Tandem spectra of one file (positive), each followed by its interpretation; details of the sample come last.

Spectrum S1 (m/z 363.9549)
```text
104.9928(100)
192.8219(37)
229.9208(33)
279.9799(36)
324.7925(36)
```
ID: Reads as inorganic or metal-containing ion. Elutes at 62 s.

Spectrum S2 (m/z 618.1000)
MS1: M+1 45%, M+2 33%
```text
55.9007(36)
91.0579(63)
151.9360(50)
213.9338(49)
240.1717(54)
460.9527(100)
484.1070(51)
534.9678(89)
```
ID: Reads as inorganic or metal-containing ion. Elutes at 90 s.

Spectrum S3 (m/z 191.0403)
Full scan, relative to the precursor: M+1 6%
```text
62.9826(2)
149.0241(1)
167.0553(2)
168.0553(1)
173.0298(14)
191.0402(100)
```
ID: Precursor loses H2O to 173.0298. Elutes at 21 s.

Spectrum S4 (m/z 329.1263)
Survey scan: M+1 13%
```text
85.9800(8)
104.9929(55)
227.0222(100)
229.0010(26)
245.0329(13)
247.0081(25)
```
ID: Candidate ion formulas, none certain: C14H22N2O5P+, score 0.09. Elutes at 74 s.

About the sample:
Organism or sample type: Homo sapiens
Instrument: Thermo Scientific Q Exactive Orbitrap
Study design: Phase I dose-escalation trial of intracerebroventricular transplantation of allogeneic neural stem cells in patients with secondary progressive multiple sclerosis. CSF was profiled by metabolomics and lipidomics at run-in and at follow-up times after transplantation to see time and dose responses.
This injection: time: 12 months after transplantation; material: cerebrospinal fluid; treatment: intracerebroventricular transplantation of allogeneic neural stem cells; clinical group: secondary progressive multiple sclerosis; method: lipidomics positive mode
Study: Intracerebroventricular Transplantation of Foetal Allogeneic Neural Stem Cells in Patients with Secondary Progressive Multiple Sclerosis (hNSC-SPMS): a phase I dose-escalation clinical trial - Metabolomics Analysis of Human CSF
